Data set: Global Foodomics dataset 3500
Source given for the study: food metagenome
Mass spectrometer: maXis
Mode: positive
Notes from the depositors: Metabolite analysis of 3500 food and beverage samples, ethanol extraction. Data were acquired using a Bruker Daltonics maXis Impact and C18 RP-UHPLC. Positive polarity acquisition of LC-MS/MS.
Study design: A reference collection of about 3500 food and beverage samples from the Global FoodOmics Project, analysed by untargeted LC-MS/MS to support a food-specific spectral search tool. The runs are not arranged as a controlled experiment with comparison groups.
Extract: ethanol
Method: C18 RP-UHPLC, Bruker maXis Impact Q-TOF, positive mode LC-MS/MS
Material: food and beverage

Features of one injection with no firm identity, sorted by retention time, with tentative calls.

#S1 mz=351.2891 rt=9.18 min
81.070		38 (C6H9+)
93.070		42 (C7H9+)
95.085		80 (C7H11+)
107.085		125 (C8H11+)
109.100		63 (C8H13+)
111.079		44
119.084		46 (C9H11+)
121.101		71 (C9H13+)
123.080		43 (C8H11O+)
135.116		51 (C10H15+)
149.132		51 (C11H17+)
163.146		49
167.142		118 (C11H19O+)
179.143		84 (C12H19O+)
305.283		89 (C21H37O+)
333.278		304 (C22H37O2+)
334.284		58 (C22H38O2+•)
351.288		999 (C22H39O3+ precursor)
Result: [M+H]+ of C22H38O3; a weak lead is 3,4-Dimethyl-5-pentyl-2-furanundecanoic acid, CCCCCc1oc(CCCCCCCCCCC(=O)O)c(C)c1C or something close to it. (p = 0.52).
Candidates for C22H38O3 [M+H]+, with the chance of each: 3,4-Dimethyl-5-pentyl-2-furanundecanoic acid, CCCCCc1oc(CCCCCCCCCCC(=O)O)c(C)c1C (0.41) | 11-(5-hexyl-4-methylfuran-2-yl)undecanoic acid, CCCCCCc1oc(CCCCCCCCCCC(=O)O)cc1C (0.04) | none of these (0.55)

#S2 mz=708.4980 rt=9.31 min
184.073		999
185.077		68
524.442		142
525.456		33
648.438		112 (C37H63NO6P+)
649.438		32
708.502		85
Result: Tentatively the lipid LPC 32:6 (C40H70NO7P, [M+H]+). This scan alone may not settle the call. (p = 0.61)

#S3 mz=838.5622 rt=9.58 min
184.073		999
185.076		63
384.290		121
385.295		42
651.534		42 (C43H71O4+)
694.518		466
695.524		325 (C44H71O6+)
696.520		83
838.558		36 (C46H81NO10P+ precursor)
Result: Tentatively the lipid PC 38:6;O2 (C46H80NO10P, [M+H]+). This scan alone may not settle the call. (p = 0.62)

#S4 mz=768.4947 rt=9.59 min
79.053		61
91.054		55 (C7H7+)
93.070		55 (C7H9+)
117.070		65 (C9H9+)
119.085		103 (C9H11+)
121.101		55 (C9H13+)
131.085		118 (C10H11+)
133.101		78 (C10H13+)
145.102		75
147.116		82 (C11H15+)
173.133		66 (C13H17+)
184.073		999
195.004		70 (C5H8O6P+)
354.280		66
385.272		67 (C25H37O3+)
627.480		525
628.484		261
629.486		58
Result: Best ion formula, uncertain: C45H71NO7P+. Class: Glycerophospholipids. (p = 0.86)

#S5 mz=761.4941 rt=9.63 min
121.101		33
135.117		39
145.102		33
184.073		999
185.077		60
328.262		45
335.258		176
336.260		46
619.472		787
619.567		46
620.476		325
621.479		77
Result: Best ion formula, uncertain: C43H71NO8P+. What was isolated is the M+1 isotope of that ion. (p = 0.54)

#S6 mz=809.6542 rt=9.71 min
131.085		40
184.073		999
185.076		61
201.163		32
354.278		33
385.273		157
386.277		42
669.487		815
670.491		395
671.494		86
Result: Tentatively the lipid SM 42:4;O2 (C47H89N2O6P, [M+H]+). Some main peaks are unassigned, so the spectrum may be mixed.

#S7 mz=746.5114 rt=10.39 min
107.083		41
133.101		34
145.099		36
184.073		999
185.076		61
201.165		35
264.264		42
277.249		39
354.281		58
359.259		39
362.244		150 (C18H37NO4P+)
385.273		824 (C25H37O3+)
386.277		236
387.279		34
605.494		92
606.497		40
609.488		516 (C40H65O4+)
610.490		169
Result: Best ion formula, uncertain: C43H73NO7P+. Class: Glycerophospholipids. (p = 0.87)

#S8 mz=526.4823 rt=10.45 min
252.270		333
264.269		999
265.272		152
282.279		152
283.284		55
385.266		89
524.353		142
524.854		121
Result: Best ion formula, uncertain: C32H64NO4+. This scan alone may not settle the call.

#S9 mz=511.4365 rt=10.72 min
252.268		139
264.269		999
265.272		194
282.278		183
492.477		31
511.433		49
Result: Ranked ion formulas (unconfirmed): C32H55N4O+ (score 0.17, explains 61%). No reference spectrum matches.

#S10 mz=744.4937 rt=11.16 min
97.101		99 (C7H13+)
120.965		108
164.008		312 (C2H8NNaO4P+)
173.022		101
184.073		639
279.267		195 (C19H35O+)
354.279		103 (C24H36NO+)
417.240		85
461.206		99 (C23H35NaO6P+)
603.475		226 (C37H66NO3P+•)
604.483		97
607.510		999
608.510		268
701.452		433 (C39H67NaO7P+)
702.460		230
741.476		83
742.501		92
744.495		559 (C41H72NNaO7P+ precursor)
Result: Composition C41H72NNaO7P+; not identified further. Class: Glycerophospholipids. (p = 0.91)

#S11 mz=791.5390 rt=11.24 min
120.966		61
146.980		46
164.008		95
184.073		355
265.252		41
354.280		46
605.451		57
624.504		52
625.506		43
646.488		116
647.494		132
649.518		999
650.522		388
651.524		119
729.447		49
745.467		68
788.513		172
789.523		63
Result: Best ion formula, uncertain: C45H77NO8P+. What was isolated is the M+1 isotope of that ion. (p = 0.50)

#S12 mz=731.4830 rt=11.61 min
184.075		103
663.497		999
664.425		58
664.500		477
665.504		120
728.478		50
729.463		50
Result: Best ion formula, uncertain: C37H73NaO10P+. Another ion of the same compound would help confirm this.

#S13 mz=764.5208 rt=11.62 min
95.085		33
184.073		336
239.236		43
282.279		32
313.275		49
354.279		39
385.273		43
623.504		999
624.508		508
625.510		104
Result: Composition C43H75NO8P+; not identified further.

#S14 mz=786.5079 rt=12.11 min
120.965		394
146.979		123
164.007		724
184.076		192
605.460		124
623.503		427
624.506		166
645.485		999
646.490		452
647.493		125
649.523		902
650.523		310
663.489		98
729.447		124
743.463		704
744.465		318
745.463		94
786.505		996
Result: Best ion formula, uncertain: C43H74NNaO8P+.

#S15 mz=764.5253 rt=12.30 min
95.086		39
97.101		41 (C7H13+)
119.085		52 (C9H11+)
121.100		48 (C9H13+)
131.083		40
184.074		669
239.236		42 (C16H31O+)
313.270		94
354.276		58
623.506		999
624.507		510 (C37H71NO4P+)
625.509		122
761.054		49
761.555		44
762.524		53
764.523		39 (C43H75NO8P+ precursor)
Result: Composition C43H75NO8P+; not identified further. Class: Glycerophospholipids. (p = 0.99)

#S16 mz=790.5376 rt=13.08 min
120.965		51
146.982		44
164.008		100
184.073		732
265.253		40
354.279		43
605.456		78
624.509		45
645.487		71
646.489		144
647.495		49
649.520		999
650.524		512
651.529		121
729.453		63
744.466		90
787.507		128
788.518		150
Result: Composition C45H77NO8P+; not identified further.

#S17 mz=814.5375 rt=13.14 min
120.966		133
146.981		498 (C2H5NaO4P+)
164.008		368 (C2H8NNaO4P+)
184.073		999
631.470		761 (C42H63O4+)
632.474		316
633.482		171
649.520		177
671.502		595 (C41H70NO4P+•)
672.504		294
675.537		160
755.464		525
756.466		239
757.473		120 (C42H71NaO8P+)
769.478		331
770.484		146
812.520		543
814.536		871 (C45H78NNaO8P+ precursor)
Result: Best ion formula, uncertain: C45H78NNaO8P+. Class: Glycerophospholipids. (p = 0.54)
